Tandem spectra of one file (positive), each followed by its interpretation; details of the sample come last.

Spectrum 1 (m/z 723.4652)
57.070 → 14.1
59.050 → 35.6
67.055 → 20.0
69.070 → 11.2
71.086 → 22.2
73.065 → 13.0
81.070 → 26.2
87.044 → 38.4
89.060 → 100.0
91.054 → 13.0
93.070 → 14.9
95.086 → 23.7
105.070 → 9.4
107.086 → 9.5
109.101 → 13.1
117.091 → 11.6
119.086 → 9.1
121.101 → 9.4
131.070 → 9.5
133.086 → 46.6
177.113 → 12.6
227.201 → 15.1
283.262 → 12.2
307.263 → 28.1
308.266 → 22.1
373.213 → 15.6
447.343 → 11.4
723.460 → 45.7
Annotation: Ion C38H68NaO11+, likely [M+Na]+ of C38H68O11; structure open. Another ion of the same compound would help confirm this. Observed at 7.6 min.
Peak assignments: 723.460: C38H68NaO11+ precursor; 447.343: C26H48NaO4+; 307.263: C20H35O2+; 283.262: C18H35O2+; 227.201: C14H27O2+; 131.070: C6H11O3+; 121.101: C9H13+; 119.086: C9H11+; 117.091: C6H13O2+; 109.101: C8H13+; 107.086: C8H11+; 105.070: C8H9+; 95.086: C7H11+; 93.070: C7H9+; 91.054: C7H7+; 87.044: C4H7O2+; 81.070: C6H9+; 73.065: C4H9O+; 71.086: C5H11+; 69.070: C5H9+; 67.055: C5H7+; 59.050: C3H7O+; 57.070: C4H9+

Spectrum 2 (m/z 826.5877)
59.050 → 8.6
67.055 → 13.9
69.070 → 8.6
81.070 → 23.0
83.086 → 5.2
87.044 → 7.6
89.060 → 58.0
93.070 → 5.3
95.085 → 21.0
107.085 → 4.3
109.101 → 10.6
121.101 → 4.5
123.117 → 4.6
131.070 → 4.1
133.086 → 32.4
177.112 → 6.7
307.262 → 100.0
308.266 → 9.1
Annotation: Ion C42H84NO14+, likely [M+NH4]+ of C42H80O14; structure open. Observed at 7.6 min.
Structure candidates for C42H80O14 [M+NH4]+, most likely first: CCCCCC=CCC=CCCCCCCCC(=O)OCCOCCOCCOCCOCCOCCOCCOCCOCCOCCOCCOCCO (in silico) 18%; other 82%
Peak assignments: 307.262: C20H35O2+; 177.112: C8H17O4+; 131.070: C6H11O3+; 123.117: C9H15+; 121.101: C9H13+; 109.101: C8H13+; 107.085: C8H11+; 95.085: C7H11+; 93.070: C7H9+; 89.060: C4H9O2+; 87.044: C4H7O2+; 83.086: C6H11+; 81.070: C6H9+; 69.070: C5H9+; 67.055: C5H7+; 59.050: C3H7O+

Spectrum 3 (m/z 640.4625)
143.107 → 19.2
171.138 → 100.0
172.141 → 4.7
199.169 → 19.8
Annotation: [M+NH4]+ of C32H62O11; a weak lead is CCCCCCCC(=O)OCCOCCOCCOCCOCCOCCOCCOCCOC(=O)CCCCCCC or something close to it. Likely class: Fatty Acyls. Observed at 7.6 min.
Structure candidates for C32H62O11 [M+NH4]+, most likely first: CCCCCCCC(=O)OCCOCCOCCOCCOCCOCCOCCOCCOC(=O)CCCCCCC 35%; CCCCCCCCCC(=O)OCCOCCOCCOCCOCCOCCOCCOCCOC(=O)CCCCC 32%; other 33%
Peak assignments: 199.169: C12H23O2+; 171.138: C10H19O2+; 143.107: C8H15O2+

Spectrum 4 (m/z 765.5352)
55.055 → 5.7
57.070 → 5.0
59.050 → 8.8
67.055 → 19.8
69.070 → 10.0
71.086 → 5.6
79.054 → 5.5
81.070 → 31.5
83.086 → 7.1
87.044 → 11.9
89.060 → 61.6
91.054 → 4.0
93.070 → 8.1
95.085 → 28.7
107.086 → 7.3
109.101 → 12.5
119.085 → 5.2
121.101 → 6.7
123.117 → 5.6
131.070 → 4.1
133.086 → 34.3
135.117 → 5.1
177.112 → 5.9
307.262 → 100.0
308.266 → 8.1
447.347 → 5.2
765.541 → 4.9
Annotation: Ion formula probably C38H78NaO13+. Another ion of the same compound would help confirm this. Observed at 7.6 min.
Peak assignments: 765.541: C38H78NaO13+ precursor; 177.112: C8H17O4+; 135.117: C10H15+; 131.070: C6H11O3+; 123.117: C9H15+; 121.101: C9H13+; 119.085: C9H11+; 109.101: C8H13+; 107.086: C8H11+; 95.085: C7H11+; 93.070: C7H9+; 91.054: C7H7+; 89.060: C4H9O2+; 87.044: C4H7O2+; 83.086: C6H11+; 81.070: C6H9+; 79.054: C6H7+; 71.086: C5H11+; 69.070: C5H9+; 67.055: C5H7+; 59.050: C3H7O+; 57.070: C4H9+; 55.055: C4H7+

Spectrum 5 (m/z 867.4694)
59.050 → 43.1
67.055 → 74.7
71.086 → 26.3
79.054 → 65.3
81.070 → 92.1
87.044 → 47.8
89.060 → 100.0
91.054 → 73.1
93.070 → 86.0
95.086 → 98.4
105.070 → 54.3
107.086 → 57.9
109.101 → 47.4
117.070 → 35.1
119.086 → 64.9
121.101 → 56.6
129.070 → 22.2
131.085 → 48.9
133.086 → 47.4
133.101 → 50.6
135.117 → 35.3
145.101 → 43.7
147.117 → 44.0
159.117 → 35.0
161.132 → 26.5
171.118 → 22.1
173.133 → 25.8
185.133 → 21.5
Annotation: Ion formula probably C43H72NaO16+. Another ion of the same compound would help confirm this. Observed at 7.6 min.
Peak assignments: 185.133: C14H17+; 173.133: C13H17+; 171.118: C13H15+; 161.132: C12H17+; 159.117: C12H15+; 147.117: C11H15+; 145.101: C11H13+; 135.117: C10H15+; 131.085: C10H11+; 129.070: C10H9+; 121.101: C9H13+; 119.086: C9H11+; 117.070: C9H9+; 109.101: C8H13+; 107.086: C8H11+; 105.070: C8H9+; 95.086: C7H11+; 93.070: C7H9+; 91.054: C7H7+; 89.060: C4H9O2+; 87.044: C4H7O2+; 81.070: C6H9+; 79.054: C6H7+; 71.086: C5H11+; 67.055: C5H7+; 59.050: C3H7O+

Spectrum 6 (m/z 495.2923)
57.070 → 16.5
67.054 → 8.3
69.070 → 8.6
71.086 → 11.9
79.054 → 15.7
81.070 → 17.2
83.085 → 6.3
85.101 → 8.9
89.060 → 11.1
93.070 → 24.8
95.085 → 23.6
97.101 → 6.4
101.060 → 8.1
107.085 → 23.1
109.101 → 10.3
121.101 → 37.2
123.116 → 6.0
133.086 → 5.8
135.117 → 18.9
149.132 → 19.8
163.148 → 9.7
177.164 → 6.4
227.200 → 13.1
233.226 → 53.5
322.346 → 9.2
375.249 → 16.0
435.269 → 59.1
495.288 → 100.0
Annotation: Fragments with one fitting formula: 163.148 C12H19+, 149.132 C11H17+, 135.117 C10H15+, 123.116 C9H15+, 121.101 C9H13+, 109.101 C8H13+, 107.085 C8H11+, 97.101 C7H13+, 95.085 C7H11+, 93.070 C7H9+, 89.060 C4H9O2+, 85.101 C6H13+, 83.085 C6H11+, 81.070 C6H9+, 79.054 C6H7+, 71.086 C5H11+, 69.070 C5H9+, 67.054 C5H7+, 57.070 C4H9+. Formula candidates: C22H43N2O10+ (96% of fragment height); C25H44NaO8+ (96% of fragment height). Observed at 7.6 min.

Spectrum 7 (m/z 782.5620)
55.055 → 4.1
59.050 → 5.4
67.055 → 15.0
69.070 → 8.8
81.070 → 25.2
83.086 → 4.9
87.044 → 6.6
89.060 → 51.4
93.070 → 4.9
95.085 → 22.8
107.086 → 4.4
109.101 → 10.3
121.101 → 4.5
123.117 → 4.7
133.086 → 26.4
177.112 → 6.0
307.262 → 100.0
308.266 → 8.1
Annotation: Ion C40H80NO13+, likely [M+NH4]+ of C40H76O13; structure open. Observed at 7.6 min.
Structure candidates for C40H76O13 [M+NH4]+, most likely first: CCCCCC=CCC=CCCCCCCCC(=O)OCCOCCOCCOCCOCCOCCOCCOCCOCCOCCOCCO (in silico) 20%; other 80%
Peak assignments: 307.262: C20H35O2+; 177.112: C8H17O4+; 123.117: C9H15+; 121.101: C9H13+; 109.101: C8H13+; 107.086: C8H11+; 95.085: C7H11+; 93.070: C7H9+; 89.060: C4H9O2+; 87.044: C4H7O2+; 83.086: C6H11+; 81.070: C6H9+; 69.070: C5H9+; 67.055: C5H7+; 59.050: C3H7O+; 55.055: C4H7+

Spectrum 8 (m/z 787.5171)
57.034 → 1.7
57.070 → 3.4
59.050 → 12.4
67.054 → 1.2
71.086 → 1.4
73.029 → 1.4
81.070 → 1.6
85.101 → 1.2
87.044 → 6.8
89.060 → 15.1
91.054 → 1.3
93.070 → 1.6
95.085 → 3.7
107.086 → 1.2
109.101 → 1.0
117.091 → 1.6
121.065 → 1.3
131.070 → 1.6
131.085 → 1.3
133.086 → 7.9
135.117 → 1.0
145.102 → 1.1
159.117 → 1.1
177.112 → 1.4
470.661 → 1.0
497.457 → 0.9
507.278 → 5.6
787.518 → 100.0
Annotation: Ion C40H76NaO13+, likely [M+Na]+ of C40H76O13; structure open. Another ion of the same compound would help confirm this. Observed at 7.6 min.
Peak assignments: 787.518: C40H76NaO13+ precursor; 497.457: C31H61O4+; 177.112: C8H17O4+; 159.117: C12H15+; 145.102: C11H13+; 135.117: C10H15+; 131.085: C10H11+; 131.070: C6H11O3+; 121.065: C8H9O+; 117.091: C6H13O2+; 109.101: C8H13+; 107.086: C8H11+; 95.085: C7H11+; 93.070: C7H9+; 91.054: C7H7+; 89.060: C4H9O2+; 87.044: C4H7O2+; 85.101: C6H13+; 81.070: C6H9+; 73.029: C3H5O2+; 71.086: C5H11+; 67.054: C5H7+; 59.050: C3H7O+; 57.070: C4H9+; 57.034: C3H5O+

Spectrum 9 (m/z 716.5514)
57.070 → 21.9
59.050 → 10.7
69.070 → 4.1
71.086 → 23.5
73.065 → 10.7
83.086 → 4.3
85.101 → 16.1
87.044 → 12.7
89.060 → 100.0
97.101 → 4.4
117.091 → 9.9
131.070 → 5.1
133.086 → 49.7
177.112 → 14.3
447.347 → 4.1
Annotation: [M+NH4]+ of C36H74O12; a weak lead is CCCCCCCCCCCCCCOCCOCCOCCOCCOCCOCCOCCOCCOCCOCCOCCO or something close to it. Likely class: Organooxygen compounds. Observed at 7.6 min.
Structure candidates for C36H74O12 [M+NH4]+, most likely first: CCCCCCCCCCCCCCOCCOCCOCCOCCOCCOCCOCCOCCOCCOCCOCCO 55%; other 45%
Peak assignments: 177.112: C8H17O4+; 131.070: C6H11O3+; 117.091: C6H13O2+; 97.101: C7H13+; 89.060: C4H9O2+; 87.044: C4H7O2+; 85.101: C6H13+; 83.086: C6H11+; 73.065: C4H9O+; 71.086: C5H11+; 69.070: C5H9+; 59.050: C3H7O+; 57.070: C4H9+

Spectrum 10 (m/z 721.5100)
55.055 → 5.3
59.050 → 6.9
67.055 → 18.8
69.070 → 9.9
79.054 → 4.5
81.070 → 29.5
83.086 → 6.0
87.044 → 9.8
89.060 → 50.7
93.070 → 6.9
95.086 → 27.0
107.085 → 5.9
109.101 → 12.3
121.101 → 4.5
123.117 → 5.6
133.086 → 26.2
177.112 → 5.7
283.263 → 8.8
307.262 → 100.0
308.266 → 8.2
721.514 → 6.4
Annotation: Ion formula probably C36H74NaO12+. Another ion of the same compound would help confirm this. Observed at 7.6 min.
Peak assignments: 721.514: C36H74NaO12+ precursor; 283.263: C18H35O2+; 177.112: C8H17O4+; 123.117: C9H15+; 121.101: C9H13+; 109.101: C8H13+; 107.085: C8H11+; 95.086: C7H11+; 93.070: C7H9+; 89.060: C4H9O2+; 87.044: C4H7O2+; 83.086: C6H11+; 81.070: C6H9+; 79.054: C6H7+; 69.070: C5H9+; 67.055: C5H7+; 59.050: C3H7O+; 55.055: C4H7+

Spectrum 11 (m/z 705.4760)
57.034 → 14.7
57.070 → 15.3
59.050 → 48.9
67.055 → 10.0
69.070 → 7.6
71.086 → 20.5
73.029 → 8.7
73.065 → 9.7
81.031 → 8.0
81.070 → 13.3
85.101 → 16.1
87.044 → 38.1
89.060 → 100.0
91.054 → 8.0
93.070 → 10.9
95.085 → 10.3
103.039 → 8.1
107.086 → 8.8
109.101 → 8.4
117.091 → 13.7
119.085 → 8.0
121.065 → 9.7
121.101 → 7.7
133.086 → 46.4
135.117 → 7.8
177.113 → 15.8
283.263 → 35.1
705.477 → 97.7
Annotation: Ion C35H70NaO12+, likely [M+Na]+ of C35H70O12; structure open. Another ion of the same compound would help confirm this. Observed at 7.6 min.
Peak assignments: 705.477: C35H70NaO12+ precursor; 283.263: C18H35O2+; 177.113: C8H17O4+; 135.117: C10H15+; 121.101: C9H13+; 121.065: C8H9O+; 119.085: C9H11+; 117.091: C6H13O2+; 109.101: C8H13+; 107.086: C8H11+; 103.039: C4H7O3+; 95.085: C7H11+; 93.070: C7H9+; 91.054: C7H7+; 89.060: C4H9O2+; 87.044: C4H7O2+; 85.101: C6H13+; 81.070: C6H9+; 81.031: C3H6NaO+; 73.065: C4H9O+; 73.029: C3H5O2+; 71.086: C5H11+; 69.070: C5H9+; 67.055: C5H7+; 59.050: C3H7O+; 57.070: C4H9+; 57.034: C3H5O+

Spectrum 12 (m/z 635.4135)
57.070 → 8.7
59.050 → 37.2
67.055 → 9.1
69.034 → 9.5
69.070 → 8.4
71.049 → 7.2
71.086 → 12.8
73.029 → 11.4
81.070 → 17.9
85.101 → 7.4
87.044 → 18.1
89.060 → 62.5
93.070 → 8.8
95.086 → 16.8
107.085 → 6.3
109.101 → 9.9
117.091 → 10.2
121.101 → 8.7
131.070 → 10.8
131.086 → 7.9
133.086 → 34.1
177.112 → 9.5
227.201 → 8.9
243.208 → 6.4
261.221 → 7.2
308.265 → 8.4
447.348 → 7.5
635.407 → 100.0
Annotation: Fragments with one fitting formula: 131.086 C10H11+, 121.101 C9H13+, 109.101 C8H13+, 107.085 C8H11+, 95.086 C7H11+, 93.070 C7H9+, 89.060 C4H9O2+, 87.044 C4H7O2+, 85.101 C6H13+, 81.070 C6H9+, 73.029 C3H5O2+, 71.086 C5H11+, 71.049 C4H7O+, 69.070 C5H9+, 69.034 C4H5O+, 67.055 C5H7+, 59.050 C3H7O+, 57.070 C4H9+. Formula candidates: C36H59O9+ (96% of fragment height). Observed at 7.6 min.

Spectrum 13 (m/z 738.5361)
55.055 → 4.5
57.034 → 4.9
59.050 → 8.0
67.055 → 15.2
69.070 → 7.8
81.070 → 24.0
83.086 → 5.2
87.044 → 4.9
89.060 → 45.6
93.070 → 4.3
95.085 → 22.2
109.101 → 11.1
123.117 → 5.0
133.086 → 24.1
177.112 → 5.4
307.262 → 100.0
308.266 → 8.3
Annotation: [M+NH4]+ of C38H72O12; a weak lead is CCCCCC=CCC=CCCCCCCCC(=O)OCCOCCOCCOCCOCCOCCOCCOCCOCCOCCO or something close to it. Observed at 7.6 min.
Structure candidates for C38H72O12 [M+NH4]+, most likely first: CCCCCC=CCC=CCCCCCCCC(=O)OCCOCCOCCOCCOCCOCCOCCOCCOCCOCCO 67%; other 33%
Peak assignments: 307.262: C20H35O2+; 177.112: C8H17O4+; 123.117: C9H15+; 109.101: C8H13+; 95.085: C7H11+; 93.070: C7H9+; 89.060: C4H9O2+; 87.044: C4H7O2+; 83.086: C6H11+; 81.070: C6H9+; 69.070: C5H9+; 67.055: C5H7+; 59.050: C3H7O+; 57.034: C3H5O+; 55.055: C4H7+

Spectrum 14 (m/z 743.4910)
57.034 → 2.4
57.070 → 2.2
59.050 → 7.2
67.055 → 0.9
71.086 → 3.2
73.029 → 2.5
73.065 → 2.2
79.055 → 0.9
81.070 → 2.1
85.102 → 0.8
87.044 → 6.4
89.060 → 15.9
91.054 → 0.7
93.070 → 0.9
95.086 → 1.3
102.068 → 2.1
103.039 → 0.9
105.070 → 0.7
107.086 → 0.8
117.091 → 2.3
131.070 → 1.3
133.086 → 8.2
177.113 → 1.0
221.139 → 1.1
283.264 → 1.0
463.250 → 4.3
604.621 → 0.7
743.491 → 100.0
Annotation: [M+Na]+ of C38H72O12; a weak lead is CCCCCC=CCC=CCCCCCCCC(=O)OCCOCCOCCOCCOCCOCCOCCOCCOCCOCCO or something close to it. Another ion of the same compound would help confirm this. Observed at 7.6 min.
Peak assignments: 743.491: C38H72NaO12+ precursor; 463.250: C20H40NaO10+; 283.264: C18H35O2+; 221.139: C10H21O5+; 177.113: C8H17O4+; 131.070: C6H11O3+; 117.091: C6H13O2+; 107.086: C8H11+; 105.070: C8H9+; 103.039: C4H7O3+; 95.086: C7H11+; 93.070: C7H9+; 91.054: C7H7+; 89.060: C4H9O2+; 87.044: C4H7O2+; 85.102: C6H13+; 81.070: C6H9+; 79.055: C6H7+; 73.065: C4H9O+; 73.029: C3H5O2+; 71.086: C5H11+; 67.055: C5H7+; 59.050: C3H7O+; 57.070: C4H9+; 57.034: C3H5O+

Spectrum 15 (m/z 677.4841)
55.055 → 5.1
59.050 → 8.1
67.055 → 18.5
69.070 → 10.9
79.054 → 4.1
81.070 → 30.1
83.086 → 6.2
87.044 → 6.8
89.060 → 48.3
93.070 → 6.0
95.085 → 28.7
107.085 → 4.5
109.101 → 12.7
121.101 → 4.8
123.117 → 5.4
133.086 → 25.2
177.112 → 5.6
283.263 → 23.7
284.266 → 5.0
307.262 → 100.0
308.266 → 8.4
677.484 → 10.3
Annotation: Ion formula probably C34H70NaO11+. Another ion of the same compound would help confirm this. Observed at 7.6 min.
Peak assignments: 677.484: C34H70NaO11+ precursor; 283.263: C18H35O2+; 177.112: C8H17O4+; 123.117: C9H15+; 121.101: C9H13+; 109.101: C8H13+; 107.085: C8H11+; 95.085: C7H11+; 93.070: C7H9+; 89.060: C4H9O2+; 87.044: C4H7O2+; 83.086: C6H11+; 81.070: C6H9+; 79.054: C6H7+; 69.070: C5H9+; 67.055: C5H7+; 59.050: C3H7O+; 55.055: C4H7+

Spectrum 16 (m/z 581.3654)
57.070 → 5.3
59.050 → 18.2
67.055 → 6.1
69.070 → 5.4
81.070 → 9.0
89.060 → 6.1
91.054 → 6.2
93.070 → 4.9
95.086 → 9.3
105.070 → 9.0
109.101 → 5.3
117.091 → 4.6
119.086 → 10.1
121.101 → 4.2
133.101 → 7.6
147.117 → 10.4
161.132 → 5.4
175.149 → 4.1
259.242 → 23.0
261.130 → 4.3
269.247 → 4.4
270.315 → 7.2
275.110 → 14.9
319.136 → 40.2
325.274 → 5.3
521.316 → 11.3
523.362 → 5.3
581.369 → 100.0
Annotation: Fragments with one fitting formula: 161.132 C12H17+, 147.117 C11H15+, 121.101 C9H13+, 119.086 C9H11+, 109.101 C8H13+, 105.070 C8H9+, 95.086 C7H11+, 93.070 C7H9+, 91.054 C7H7+, 89.060 C4H9O2+, 81.070 C6H9+, 69.070 C5H9+, 67.055 C5H7+, 59.050 C3H7O+, 57.070 C4H9+. Observed at 7.7 min.

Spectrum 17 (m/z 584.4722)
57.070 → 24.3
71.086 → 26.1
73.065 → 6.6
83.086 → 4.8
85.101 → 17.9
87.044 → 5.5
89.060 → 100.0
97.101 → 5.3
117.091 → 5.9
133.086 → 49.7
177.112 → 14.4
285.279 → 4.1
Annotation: [M+NH4]+ of C30H62O9; a weak lead is CCCCCCCCCCCCCCOCCOCCOCCOCCOCCOCCOCCOCCO or something close to it. Likely class: Organooxygen compounds. Observed at 7.7 min.
Structure candidates for C30H62O9 [M+NH4]+, most likely first: CCCCCCCCCCCCCCOCCOCCOCCOCCOCCOCCOCCOCCO 50%; other 50%
Peak assignments: 285.279: C18H37O2+; 177.112: C8H17O4+; 117.091: C6H13O2+; 97.101: C7H13+; 89.060: C4H9O2+; 87.044: C4H7O2+; 85.101: C6H13+; 83.086: C6H11+; 73.065: C4H9O+; 71.086: C5H11+; 57.070: C4H9+

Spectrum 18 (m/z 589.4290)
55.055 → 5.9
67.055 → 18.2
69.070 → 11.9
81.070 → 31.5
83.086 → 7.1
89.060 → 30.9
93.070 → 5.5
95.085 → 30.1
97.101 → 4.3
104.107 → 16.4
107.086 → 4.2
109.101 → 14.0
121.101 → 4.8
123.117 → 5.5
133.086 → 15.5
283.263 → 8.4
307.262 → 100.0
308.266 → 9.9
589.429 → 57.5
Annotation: Ion C30H62NaO9+, likely [M+Na]+ of C30H62O9; structure open. Another ion of the same compound would help confirm this. Observed at 7.7 min.
Peak assignments: 589.429: C30H62NaO9+ precursor; 283.263: C18H35O2+; 123.117: C9H15+; 121.101: C9H13+; 109.101: C8H13+; 107.086: C8H11+; 97.101: C7H13+; 95.085: C7H11+; 93.070: C7H9+; 89.060: C4H9O2+; 83.086: C6H11+; 81.070: C6H9+; 69.070: C5H9+; 67.055: C5H7+; 55.055: C4H7+

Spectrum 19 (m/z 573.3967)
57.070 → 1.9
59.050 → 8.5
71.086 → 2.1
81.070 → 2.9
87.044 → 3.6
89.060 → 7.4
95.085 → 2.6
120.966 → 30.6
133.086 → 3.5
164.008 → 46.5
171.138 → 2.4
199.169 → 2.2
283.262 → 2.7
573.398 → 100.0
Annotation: Ion C29H58NaO9+, likely [M+Na]+ of C29H58O9; structure open. Another ion of the same compound would help confirm this. Observed at 7.7 min.
Peak assignments: 573.398: C29H58NaO9+ precursor; 283.262: C18H35O2+; 199.169: C12H23O2+; 171.138: C10H19O2+; 95.085: C7H11+; 89.060: C4H9O2+; 87.044: C4H7O2+; 81.070: C6H9+; 71.086: C5H11+; 59.050: C3H7O+; 57.070: C4H9+

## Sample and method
Species: Homo sapiens
Instrument: Q Exactive
Study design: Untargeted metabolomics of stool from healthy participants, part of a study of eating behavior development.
Clinical group: healthy
Method: C18 RP-UHPLC, Q Exactive, positive mode
Material: stool
Extract: ethanol-water (9:1)
Data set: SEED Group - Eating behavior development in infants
